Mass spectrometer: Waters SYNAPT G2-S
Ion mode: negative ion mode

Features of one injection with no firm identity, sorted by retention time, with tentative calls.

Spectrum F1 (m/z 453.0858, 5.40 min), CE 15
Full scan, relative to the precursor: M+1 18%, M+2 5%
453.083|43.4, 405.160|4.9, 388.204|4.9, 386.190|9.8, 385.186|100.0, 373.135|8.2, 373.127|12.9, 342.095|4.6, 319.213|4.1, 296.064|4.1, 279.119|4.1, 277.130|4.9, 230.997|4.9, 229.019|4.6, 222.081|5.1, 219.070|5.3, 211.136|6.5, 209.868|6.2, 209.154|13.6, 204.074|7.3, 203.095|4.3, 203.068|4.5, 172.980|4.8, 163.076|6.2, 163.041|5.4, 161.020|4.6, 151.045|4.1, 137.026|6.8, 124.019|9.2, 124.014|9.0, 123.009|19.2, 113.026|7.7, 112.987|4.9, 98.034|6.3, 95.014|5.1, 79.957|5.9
Mass differences fit SO3 to 373.127.

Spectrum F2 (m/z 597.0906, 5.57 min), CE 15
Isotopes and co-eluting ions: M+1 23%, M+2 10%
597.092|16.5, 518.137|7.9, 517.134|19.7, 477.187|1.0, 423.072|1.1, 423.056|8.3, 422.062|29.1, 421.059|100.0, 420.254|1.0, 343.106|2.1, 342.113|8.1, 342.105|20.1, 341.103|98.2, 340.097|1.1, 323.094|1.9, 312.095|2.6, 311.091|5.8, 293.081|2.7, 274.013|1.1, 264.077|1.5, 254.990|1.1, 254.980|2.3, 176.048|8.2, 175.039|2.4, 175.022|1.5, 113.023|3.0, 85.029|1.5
Mass differences fit SO3 to 517.134, C6H8O6 to 421.059. Formula candidates: C32H22O10P- 0.32.

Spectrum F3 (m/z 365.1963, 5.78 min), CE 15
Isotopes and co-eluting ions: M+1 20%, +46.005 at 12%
365.196|100.0 <C20H29O6- precursor>, 303.158|4.2 <C18H23O4- (loss of C2H6O2)>, 303.001|3.8, 290.080|4.4, 290.057|11.1, 286.102|4.0, 285.110|3.8, 276.196|4.0, 249.055|8.8, 214.834|5.9, 195.112|4.2, 190.032|8.6, 178.068|25.1, 178.062|21.6, 175.024|6.1 <C6H7O6->, 174.957|5.6, 168.093|5.4, 167.072|36.2 <C9H11O3->, 164.113|4.0, 163.041|39.0 <C9H7O3->, 161.919|5.4, 152.079|4.2, 151.114|4.4 <C10H15O->, 151.078|11.7 <C9H11O2->, 149.058|5.6, 137.895|6.7, 137.096|10.9 <C9H13O->, 135.045|7.7 <C8H7O2->, 125.026|16.3 <C6H5O3->, 123.081|13.0 <C8H11O->, 122.069|7.7, 121.060|4.2, 119.050|5.0 <C8H7O->, 113.026|9.0, 109.066|6.1 <C7H9O->, 107.014|4.8
Best ion formula, uncertain: C20H29O6-.

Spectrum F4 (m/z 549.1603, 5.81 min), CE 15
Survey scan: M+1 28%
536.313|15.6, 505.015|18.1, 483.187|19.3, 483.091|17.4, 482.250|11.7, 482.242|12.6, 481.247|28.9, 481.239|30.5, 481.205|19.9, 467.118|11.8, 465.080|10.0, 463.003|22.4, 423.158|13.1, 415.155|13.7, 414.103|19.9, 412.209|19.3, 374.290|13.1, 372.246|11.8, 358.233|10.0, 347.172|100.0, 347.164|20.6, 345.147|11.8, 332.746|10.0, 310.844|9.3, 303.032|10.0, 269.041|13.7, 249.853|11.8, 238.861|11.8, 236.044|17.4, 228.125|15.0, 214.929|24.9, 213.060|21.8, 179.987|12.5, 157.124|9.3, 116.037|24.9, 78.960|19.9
Best ion formula, uncertain: C26H29O13-. This ion alone may not settle the call. Much of the strong signal is not assigned to this ion.

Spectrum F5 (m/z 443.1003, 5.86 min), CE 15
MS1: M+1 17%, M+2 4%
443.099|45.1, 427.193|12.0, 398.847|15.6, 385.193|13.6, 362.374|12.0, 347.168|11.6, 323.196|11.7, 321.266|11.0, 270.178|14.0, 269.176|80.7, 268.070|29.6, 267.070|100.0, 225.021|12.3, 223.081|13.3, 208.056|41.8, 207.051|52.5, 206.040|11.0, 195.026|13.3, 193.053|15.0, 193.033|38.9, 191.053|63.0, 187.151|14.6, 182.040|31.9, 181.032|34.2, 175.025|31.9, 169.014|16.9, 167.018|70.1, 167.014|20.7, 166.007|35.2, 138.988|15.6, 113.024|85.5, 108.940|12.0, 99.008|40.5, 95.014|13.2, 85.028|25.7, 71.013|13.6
Mass differences fit C6H8O6 to 267.070.

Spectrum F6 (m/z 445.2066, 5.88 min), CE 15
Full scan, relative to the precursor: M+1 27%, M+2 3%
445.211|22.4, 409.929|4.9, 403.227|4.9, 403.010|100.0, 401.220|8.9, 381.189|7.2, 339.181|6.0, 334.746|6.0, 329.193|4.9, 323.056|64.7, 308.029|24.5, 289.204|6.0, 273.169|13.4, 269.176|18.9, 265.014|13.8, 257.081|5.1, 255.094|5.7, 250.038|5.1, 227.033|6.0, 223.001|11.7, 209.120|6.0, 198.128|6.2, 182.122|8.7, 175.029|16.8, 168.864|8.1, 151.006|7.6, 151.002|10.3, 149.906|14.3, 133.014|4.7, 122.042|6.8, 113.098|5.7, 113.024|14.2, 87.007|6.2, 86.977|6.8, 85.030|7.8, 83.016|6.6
Best ion formula, uncertain: C21H33O10-. This scan alone may not settle the call. Much of the strong signal is not assigned to this ion.

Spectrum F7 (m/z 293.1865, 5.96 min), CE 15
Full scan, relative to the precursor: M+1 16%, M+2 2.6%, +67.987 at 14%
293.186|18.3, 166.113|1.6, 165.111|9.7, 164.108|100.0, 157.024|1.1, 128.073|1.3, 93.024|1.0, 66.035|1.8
Formula candidates: C16H25N2O3- 0.81. If right, neutral C16H26N2O3, [M-H]-.

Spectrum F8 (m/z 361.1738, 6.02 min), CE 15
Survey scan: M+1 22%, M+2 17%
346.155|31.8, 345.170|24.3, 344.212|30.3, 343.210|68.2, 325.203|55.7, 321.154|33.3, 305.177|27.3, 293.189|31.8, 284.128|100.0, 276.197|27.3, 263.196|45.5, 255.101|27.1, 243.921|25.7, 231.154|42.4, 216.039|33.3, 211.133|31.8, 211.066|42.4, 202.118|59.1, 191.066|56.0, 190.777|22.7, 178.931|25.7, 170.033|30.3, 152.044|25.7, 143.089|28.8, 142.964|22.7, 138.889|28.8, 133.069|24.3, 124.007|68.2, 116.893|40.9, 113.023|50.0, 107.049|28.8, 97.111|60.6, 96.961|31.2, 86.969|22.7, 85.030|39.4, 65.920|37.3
Mass differences fit H3PO4 to 263.196.
